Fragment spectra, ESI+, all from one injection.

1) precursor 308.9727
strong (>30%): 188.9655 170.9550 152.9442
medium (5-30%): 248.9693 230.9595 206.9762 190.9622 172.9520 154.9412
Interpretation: Reads as inorganic or metal-containing ion. Retention time: 19 s.

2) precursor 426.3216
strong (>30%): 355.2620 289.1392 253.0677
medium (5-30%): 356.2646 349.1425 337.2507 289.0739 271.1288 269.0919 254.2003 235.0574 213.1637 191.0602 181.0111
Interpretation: Likely cholic acid, CC(CCC(=O)O)C1CCC2C3C(O)CC4CC(O)CCC4(C)C3CC(O)C12C or a close isomer (C24H40O5, [M+NH4]+). Much of the strong signal is not assigned to this ion. Retention time: 31 s.

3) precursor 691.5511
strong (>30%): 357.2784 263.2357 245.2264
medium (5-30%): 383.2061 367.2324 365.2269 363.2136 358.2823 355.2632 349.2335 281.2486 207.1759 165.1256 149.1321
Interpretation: Unknown. Retention time: 69 s.

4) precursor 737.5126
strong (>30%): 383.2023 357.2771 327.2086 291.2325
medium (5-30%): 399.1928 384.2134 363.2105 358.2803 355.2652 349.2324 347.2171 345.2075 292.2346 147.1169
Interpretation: No annotation. Retention time: 87 s.

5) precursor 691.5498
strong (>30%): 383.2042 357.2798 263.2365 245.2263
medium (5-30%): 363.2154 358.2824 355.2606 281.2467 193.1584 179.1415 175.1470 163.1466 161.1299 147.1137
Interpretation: Unassigned. Retention time: 89 s.

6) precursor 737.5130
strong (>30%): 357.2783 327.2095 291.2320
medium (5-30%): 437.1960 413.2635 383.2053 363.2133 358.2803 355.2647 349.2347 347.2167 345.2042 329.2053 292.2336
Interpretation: Unknown. Retention time: 96 s.

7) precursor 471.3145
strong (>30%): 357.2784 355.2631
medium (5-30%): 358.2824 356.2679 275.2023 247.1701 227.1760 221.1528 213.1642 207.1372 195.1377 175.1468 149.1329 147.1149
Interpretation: Unknown. Retention time: 97 s.

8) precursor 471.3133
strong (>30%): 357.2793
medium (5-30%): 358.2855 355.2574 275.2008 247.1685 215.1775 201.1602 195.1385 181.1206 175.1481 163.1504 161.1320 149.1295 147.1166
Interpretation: Not annotated. Retention time: 100 s.

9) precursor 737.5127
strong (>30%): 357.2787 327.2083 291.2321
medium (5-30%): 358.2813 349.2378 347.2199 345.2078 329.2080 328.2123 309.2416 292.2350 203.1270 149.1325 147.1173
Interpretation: No annotation. Retention time: 107 s.

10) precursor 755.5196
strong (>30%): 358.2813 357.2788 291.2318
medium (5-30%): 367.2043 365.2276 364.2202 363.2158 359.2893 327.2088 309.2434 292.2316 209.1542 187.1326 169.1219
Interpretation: No annotation. Retention time: 108 s.

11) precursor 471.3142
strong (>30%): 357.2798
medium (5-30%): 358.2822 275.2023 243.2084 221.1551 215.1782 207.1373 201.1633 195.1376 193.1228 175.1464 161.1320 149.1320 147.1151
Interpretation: No annotation. Retention time: 109 s.

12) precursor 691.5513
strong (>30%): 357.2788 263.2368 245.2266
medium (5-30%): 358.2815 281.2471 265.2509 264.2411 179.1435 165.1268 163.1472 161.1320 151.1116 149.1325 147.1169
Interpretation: Not annotated. Retention time: 109 s.

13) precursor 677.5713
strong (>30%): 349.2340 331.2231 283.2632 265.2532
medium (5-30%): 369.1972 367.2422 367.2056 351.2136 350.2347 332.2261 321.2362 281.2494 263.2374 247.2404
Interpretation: Unknown. Retention time: 136 s.

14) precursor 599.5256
strong (>30%): 283.2627 [C18H35O2+] 265.2521 [C18H33O+] 263.2372 [C18H31O+] 247.2404 [C18H31+] 245.2266 [C18H29+]
medium (5-30%): 284.2683 281.2485 193.1576 [C13H21O+] 179.1424 [C12H19O+] 163.1484 161.1323 153.1271 149.1312 147.1154
Interpretation: Ion formula probably C36H71O6+. Retention time: 139 s.
Possible structures for C36H70O6 [M+H]+ (probability): 12-hydroxy-2-(12-hydroxyoctadecanoyloxy)octadecanoic acid, CCCCCCC(O)CCCCCCCCCCC(=O)OC(CCCCCCCCCC(O)CCCCCC)C(=O)O, p=0.04 | CCCCCCC(O)CCCCCCCCCCC(=O)OC(CCCCCC)CCC(O)CCCCCCCC(=O)O (in silico), p=0.03 | CCCCCCC(CCCCCCCCCCC(=O)O)OC(=O)CCCCCCCCCCC(O)CCCCCCO (in silico), p=0.03 | other, p=0.90

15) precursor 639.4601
strong (>30%): 341.0944 331.2252
medium (5-30%): 355.2644 355.2160 342.0967 339.2143 [C17H32NaO5+] 333.2315 332.2273 209.1152 [C10H18NaO3+]
weak (<5%): 345.2080 291.2286 207.1358
Interpretation: Ion formula probably C38H64NaO6+. Retention time: 140 s.

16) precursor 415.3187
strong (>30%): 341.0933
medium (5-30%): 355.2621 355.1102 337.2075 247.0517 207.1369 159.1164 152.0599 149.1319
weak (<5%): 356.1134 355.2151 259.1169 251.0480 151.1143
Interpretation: Low-mass fragments fit 159.1164 C12H15+. Retention time: 153 s.

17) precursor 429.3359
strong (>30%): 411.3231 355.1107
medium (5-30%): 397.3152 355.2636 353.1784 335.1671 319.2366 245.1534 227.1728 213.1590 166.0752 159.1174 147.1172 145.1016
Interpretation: Ion formula probably C28H45O3+. Much of the strong signal is not assigned to this ion. Retention time: 157 s.

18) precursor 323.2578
strong (>30%): 207.1376 [C13H19O2+] 165.0910 [C10H13O2+]
medium (5-30%): 307.2269 [C19H31O3+] 305.2096 277.2179 208.1393 207.1752 179.1065 [C11H15O2+] 177.1245 166.0941 165.1270 [C11H17O+] 153.1256 151.1112 147.1158
Interpretation: Ion C20H35O3+, likely [M+H]+ of C20H34O3; structure open. Retention time: 157 s.

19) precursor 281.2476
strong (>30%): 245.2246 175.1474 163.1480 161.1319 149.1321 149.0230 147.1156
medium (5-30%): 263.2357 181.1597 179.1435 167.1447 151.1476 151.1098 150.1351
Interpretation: Ion formula probably C18H33O2+. This scan alone may not settle the call. Retention time: 160 s.

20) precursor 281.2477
strong (>30%): 245.2265 [C18H29+] 175.1480 163.1489 161.1322 149.1318 149.0222 147.1164
medium (5-30%): 263.2390 189.1644 179.1410 165.1268 [C11H17O+] 153.1271 151.1488 [C11H19+] 151.1111
Interpretation: Ion formula probably C18H33O2+. This scan alone may not settle the call. Retention time: 163 s.

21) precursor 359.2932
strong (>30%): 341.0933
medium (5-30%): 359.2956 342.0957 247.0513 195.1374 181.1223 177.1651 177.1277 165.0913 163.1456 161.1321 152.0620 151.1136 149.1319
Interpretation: Composition C24H39O2+; not identified further. This scan alone may not settle the call. Much of the strong signal is not assigned to this ion. Retention time: 172 s.

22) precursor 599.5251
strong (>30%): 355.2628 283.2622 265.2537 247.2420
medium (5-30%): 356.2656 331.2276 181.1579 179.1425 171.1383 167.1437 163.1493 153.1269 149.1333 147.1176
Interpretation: Ion C36H71O6+, likely [M+H]+ of C36H70O6; structure open. Retention time: 173 s.

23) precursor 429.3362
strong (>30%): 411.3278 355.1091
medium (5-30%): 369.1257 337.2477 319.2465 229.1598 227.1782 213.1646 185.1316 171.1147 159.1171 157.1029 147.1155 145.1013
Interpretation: Composition C28H45O3+; not identified further. This scan alone may not settle the call. Retention time: 177 s.

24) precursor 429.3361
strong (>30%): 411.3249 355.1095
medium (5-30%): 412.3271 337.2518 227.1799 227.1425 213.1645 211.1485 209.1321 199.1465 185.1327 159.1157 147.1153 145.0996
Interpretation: Composition C28H45O3+; not identified further. This scan alone may not settle the call. Retention time: 179 s.

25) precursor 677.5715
strong (>30%): 331.2256 [C21H31O3+] 283.2633 [C18H35O2+] 265.2523 [C18H33O+] 247.2425 [C18H31+]
medium (5-30%): 367.2000 332.2274 284.2668 266.2559 248.2456 181.1576 [C12H21O+] 167.1425 [C11H19O+] 157.1219 [C9H17O2+] 153.1261 149.1321
Interpretation: Ion formula probably C42H77O6+. This scan alone may not settle the call. Retention time: 181 s.

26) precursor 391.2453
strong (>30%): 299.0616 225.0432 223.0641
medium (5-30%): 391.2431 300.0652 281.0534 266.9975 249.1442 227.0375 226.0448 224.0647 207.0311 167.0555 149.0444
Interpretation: Reads as siloxane background ion. Retention time: 181 s.

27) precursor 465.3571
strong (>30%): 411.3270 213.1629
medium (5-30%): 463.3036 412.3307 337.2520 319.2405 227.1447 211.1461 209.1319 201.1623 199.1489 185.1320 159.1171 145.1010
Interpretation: Low-mass fragments fit 159.1171 C12H15+. Retention time: 182 s.

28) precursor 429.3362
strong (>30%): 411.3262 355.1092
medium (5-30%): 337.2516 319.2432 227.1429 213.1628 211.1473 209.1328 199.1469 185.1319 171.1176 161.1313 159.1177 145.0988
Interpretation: Composition C28H45O3+; not identified further. This scan alone may not settle the call. Retention time: 186 s.

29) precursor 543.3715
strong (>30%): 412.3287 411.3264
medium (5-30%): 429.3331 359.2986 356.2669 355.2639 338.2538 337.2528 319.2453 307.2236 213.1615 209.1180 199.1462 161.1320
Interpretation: Neutral losses: C5H8O4 to 411.3264. Retention time: 187 s.

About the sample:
Acquired on: maXis
Preparation in this study: Chemically synthesized acyl ester mixtures; LC-MS/MS on Bruker maXis HD Q-ToF, Kinetex polar C18 column, water/acetonitrile with 0.1% formic acid gradient, positive mode.
Method: LC-MS/MS, maXis Q-ToF, positive mode
Run type: standard
Material: synthetic acyl ester mixture with fatty acid C19:2
Title: Synthetic mixtures of acyl esters
